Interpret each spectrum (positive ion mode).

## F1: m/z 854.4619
127.0866,0.04
143.0815,0.03
143.1179,0.08 C7H15N2O+
155.0815,0.03
171.0766,0.09 C7H11N2O3+
171.1128,0.02
183.1494,0.03
211.1808,0.10 C12H23N2O+
229.1551,0.60 C11H21N2O3+
239.1761,0.03
268.1298,0.03
286.1406,0.07
286.1771,0.10
343.1619,0.06
353.2189,0.06
354.2028,0.04
381.2148,0.03
399.2250,1.00
428.2516,0.07
456.2451,0.04
626.3151,0.02
854.4614,0.09 C38H64N9O13+ precursor
Result: Likely formula C38H63N9O13 ([M+H]+, ion C38H64N9O13+). (p = 0.76). Retention 288 s.

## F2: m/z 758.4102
120.0808,0.03
143.1180,0.02
171.1128,0.02
183.1129,0.02
199.1079,0.20 C9H15N2O3+
217.1339,0.26 C13H17N2O+
227.1029,0.40 C10H15N2O4+
229.1185,0.13 C10H17N2O4+
245.1286,0.12 C14H17N2O2+
247.1290,0.03
268.1660,0.06 C13H22N3O3+
273.1601,0.02
316.1659,0.02
326.1715,0.04
344.1816,1.00 C15H26N3O6+
387.2397,0.04 C21H31N4O3+
415.2342,0.04
471.2234,0.03
491.2492,0.06 C24H35N4O7+
588.3019,0.37 C29H42N5O8+ (C8H14N2O2 lost)
659.3376,0.02
758.4037,0.05 C37H56N7O10+ precursor
Result: Likely formula C37H55N7O10 ([M+H]+, ion C37H56N7O10+). (p = 0.86). Retention 289 s.
Candidates for C37H55N7O10 [M+H]+, with the chance of each: CC(NC(=O)C(N)C(C)C)C(=O)N1CCCC1C(=O)NC(Cc1ccccc1)C(=O)N1CCCC1C(=O)NC(CCC(=O)O)C(=O)NC(C(=O)O)C(C)C (in silico) (0.22); none of these (0.78)

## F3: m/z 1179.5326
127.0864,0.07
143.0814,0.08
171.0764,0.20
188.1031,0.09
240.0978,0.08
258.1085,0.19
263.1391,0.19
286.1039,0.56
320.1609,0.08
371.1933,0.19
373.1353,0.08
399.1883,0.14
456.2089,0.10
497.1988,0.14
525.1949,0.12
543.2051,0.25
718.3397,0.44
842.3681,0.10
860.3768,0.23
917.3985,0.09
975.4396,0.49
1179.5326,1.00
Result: Fragments with one fitting formula: 171.0764 C7H11N2O3+, 143.0814 C6H11N2O2+. No formula scored well. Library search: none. Retention 290 s.

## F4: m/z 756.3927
86.0962,0.12 C5H12N+
120.0804,0.09 C8H10N+
127.0864,0.23
132.0653,0.10 C5H10NO3+
155.0813,0.16
183.1491,0.29 C10H19N2O+
213.1235,0.13 C10H17N2O3+
217.0974,0.08 C12H13N2O2+
229.1183,1.00 C10H17N2O4+
233.1285,0.20 C13H17N2O2+
261.1234,1.00 C14H17N2O3+
286.1402,0.15
302.1501,0.13 C16H20N3O3+
303.1535,0.08
358.1761,0.15 C19H24N3O4+
443.2654,0.45
456.2247,0.08
457.2269,0.16 C15H33N6O10+
471.2597,0.22
510.2721,0.10
528.2810,0.38
756.3979,0.17 C37H54N7O10+ precursor
Result: Tentative composition C37H54N7O10+. Another ion of the same compound would help confirm this. (p = 0.78). Retention 291 s.

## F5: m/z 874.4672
120.0808,0.03
127.0866,0.09
155.0815,0.10
171.0766,0.02
201.1238,0.03
240.1348,0.02
252.1346,0.02
263.1396,0.60 C14H19N2O3+
264.1353,0.02
270.1455,0.03
272.1619,0.02
309.1566,0.03
320.1613,0.20
327.1670,0.03
341.1828,0.08
359.1932,0.05
371.2083,0.02
417.2148,1.00
430.2673,0.02
440.2518,0.04
458.2616,0.04
874.4645,0.12 C39H65N9NaO12+ precursor
Result: Tentative composition C39H65N9NaO12+. Another ion of the same compound would help confirm this. (p = 0.64). Retention 294 s.

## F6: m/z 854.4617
127.0864,0.07
143.0814,0.04 C6H11N2O2+
143.1178,0.12 C7H15N2O+
155.0814,0.05
171.0764,0.14 C7H11N2O3+
183.1493,0.06 C10H19N2O+
211.1805,0.12 C12H23N2O+
212.1837,0.06
229.1548,0.87 C11H21N2O3+
230.1581,0.32
268.1293,0.05 C12H18N3O4+
286.1402,0.08
286.1766,0.14
287.1799,0.07
343.1613,0.07
344.1642,0.05
353.2182,0.07
354.2151,0.06
399.2244,1.00
400.2274,0.89
428.2509,0.06
429.2536,0.06 C28H33N2O2+
Result: Likely formula C38H63N9O13 ([M+H]+, ion C38H64N9O13+). (p = 0.72). Retention 295 s.

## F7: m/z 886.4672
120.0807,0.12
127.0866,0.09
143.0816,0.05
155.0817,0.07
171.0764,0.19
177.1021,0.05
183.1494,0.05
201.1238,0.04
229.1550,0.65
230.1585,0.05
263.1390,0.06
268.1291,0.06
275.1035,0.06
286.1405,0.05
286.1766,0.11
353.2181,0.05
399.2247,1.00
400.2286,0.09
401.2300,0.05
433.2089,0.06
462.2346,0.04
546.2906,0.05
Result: Fragments with one fitting formula: 171.0764 C7H11N2O3+, 143.0816 C6H11N2O2+, 120.0807 C8H10N+. No formula scored well. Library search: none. Retention 297 s.

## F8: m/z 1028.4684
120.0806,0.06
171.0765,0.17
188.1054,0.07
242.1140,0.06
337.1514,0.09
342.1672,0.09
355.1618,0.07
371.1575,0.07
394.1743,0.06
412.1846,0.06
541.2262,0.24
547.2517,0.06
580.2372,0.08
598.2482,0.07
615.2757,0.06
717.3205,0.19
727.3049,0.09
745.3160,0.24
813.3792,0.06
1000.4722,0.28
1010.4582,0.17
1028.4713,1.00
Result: Precursor loses H2O to 1010.4582, CO to 1000.4722. Fragments with one fitting formula: 171.0765 C7H11N2O3+, 120.0806 C8H10N+. No formula scored well. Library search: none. Retention 298 s.

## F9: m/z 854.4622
127.0865,0.04
143.0814,0.03
143.1179,0.08 C7H15N2O+
155.0814,0.03
171.0765,0.09 C7H11N2O3+
183.1494,0.03
211.1807,0.10 C12H23N2O+
229.1551,0.68 C11H21N2O3+
239.1757,0.03
268.1300,0.04
286.1406,0.06
286.1770,0.11
343.1618,0.06
353.2187,0.07
354.2028,0.04
381.2144,0.03
399.2252,1.00
410.2407,0.03
428.2515,0.06
456.2443,0.03
626.3149,0.02
854.4607,0.19 C38H64N9O13+ precursor
Result: Tentative composition C38H64N9O13+. (p = 0.81). Retention 299 s.

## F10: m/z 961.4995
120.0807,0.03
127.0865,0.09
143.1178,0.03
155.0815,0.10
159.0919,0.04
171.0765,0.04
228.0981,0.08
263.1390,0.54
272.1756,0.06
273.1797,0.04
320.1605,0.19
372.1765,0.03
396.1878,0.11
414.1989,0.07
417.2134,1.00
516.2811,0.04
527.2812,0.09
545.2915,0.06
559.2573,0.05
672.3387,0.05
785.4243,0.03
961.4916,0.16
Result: No formula scored well. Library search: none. Retention 301 s.

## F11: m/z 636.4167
87.0438,0.17 C4H7O2+
89.0595,1.00 C4H9O2+
101.0595,0.03
103.0751,0.03
117.0909,0.01
129.0909,0.02
131.0702,0.04 C6H11O3+
133.0858,0.58 C6H13O3+
147.1015,0.05 C7H15O3+
175.0968,0.02
177.1123,0.13 C8H17O4+
191.1281,0.02
221.1387,0.03
235.1547,0.01
279.1815,0.01
323.2072,0.01
619.3964,0.01
Result: Likely formula C28H58O14 ([M+NH4]+, ion C28H62NO14+). This scan alone may not settle the call. (p = 0.86). Retention 302 s.
Candidates for C28H58O14 [M+NH4]+, with the chance of each: CCOCCOCCOCCOCCOCCOCCOCCOCCOCCOCCOCCOCCOCCO (0.16); OCCOCCOCCOCCOCCOCCOCCCCOCCOCCOCCOCCOCCOCCO (in silico) (0.11); none of these (0.73)

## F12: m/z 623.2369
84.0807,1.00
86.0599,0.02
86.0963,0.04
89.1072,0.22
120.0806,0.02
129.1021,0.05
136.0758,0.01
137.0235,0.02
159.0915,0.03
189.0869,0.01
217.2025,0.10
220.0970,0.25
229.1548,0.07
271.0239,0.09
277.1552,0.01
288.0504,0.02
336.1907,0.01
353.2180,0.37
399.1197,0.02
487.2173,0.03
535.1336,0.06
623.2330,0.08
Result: Fragments with one fitting formula: 129.1021 C6H13N2O+, 89.1072 C4H13N2+, 84.0807 C5H10N+. No formula scored well. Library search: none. Retention 304 s.

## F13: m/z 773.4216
86.0597,0.02
86.0961,0.06 C5H12N+
120.0805,0.05 C8H10N+
127.0864,0.13
143.1177,0.11 C7H15N2O+
155.0814,0.14
171.0764,0.06 C7H11N2O3+
171.1128,0.04
217.1340,0.02
229.1553,0.04
240.1347,0.16 C11H18N3O3+
258.1455,0.06
263.1394,0.64 C14H19N2O3+
320.1613,0.20
337.1878,0.03
339.2031,0.06
399.2225,0.03
417.2149,1.00
418.1858,0.03
422.2048,0.03
433.2095,0.04
773.4156,0.11 C37H57N8O10+ precursor
Result: Likely formula C37H56N8O10 ([M+H]+, ion C37H57N8O10+). Class: Carboxylic acids and derivatives. (p = 0.83). Retention 304 s.

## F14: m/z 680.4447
84.0806,0.03
86.0599,0.06
86.0962,0.09
87.0439,0.27 C4H7O2+
89.0595,1.00 C4H9O2+
101.0595,0.02
103.0752,0.04
110.0712,0.02
116.0705,0.03
117.0909,0.03
120.0807,0.06
127.0865,0.03
129.0909,0.02
131.0703,0.05 C6H11O3+
133.0859,0.52 C6H13O3+
147.1016,0.05 C7H15O3+
171.0768,0.03
175.0968,0.05 C8H15O4+
177.1124,0.11 C8H17O4+
213.1239,0.04
221.1388,0.03
260.1251,0.03
Result: [M+NH4]+ of C30H62O15; a weak lead is OCCOCCOCCOCCOCCOCCOCCCCOCCOCCOCCOCCOCCOCCOCCO or something close to it. Class: Organooxygen compounds. (p = 0.51). Retention 304 s.
Candidates for C30H62O15 [M+NH4]+, with the chance of each: CCOCCOCCOCCOCCOCCOCCOCCOCCOCCOCCOCCOCCOCCOCCO (0.30); OCCOCCOCCOCCOCCOCCOCCCCOCCOCCOCCOCCOCCOCCOCCO (0.17); none of these (0.53)

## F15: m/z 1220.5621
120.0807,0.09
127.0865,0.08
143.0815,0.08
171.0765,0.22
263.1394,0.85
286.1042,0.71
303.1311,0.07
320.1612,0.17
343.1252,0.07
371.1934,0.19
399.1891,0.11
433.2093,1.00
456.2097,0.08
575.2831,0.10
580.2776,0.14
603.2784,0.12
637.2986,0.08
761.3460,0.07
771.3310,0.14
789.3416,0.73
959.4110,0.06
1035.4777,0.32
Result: Fragments with one fitting formula: 171.0765 C7H11N2O3+, 143.0815 C6H11N2O2+, 120.0807 C8H10N+. No formula scored well. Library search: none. Retention 304 s.

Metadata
Source: Burkholderia
Mass spectrometer: Orbitrap ID-X
Medium: 2S4G
Method: Orbitrap ID-X LC-MS/MS
Extract: XAD resin
Title: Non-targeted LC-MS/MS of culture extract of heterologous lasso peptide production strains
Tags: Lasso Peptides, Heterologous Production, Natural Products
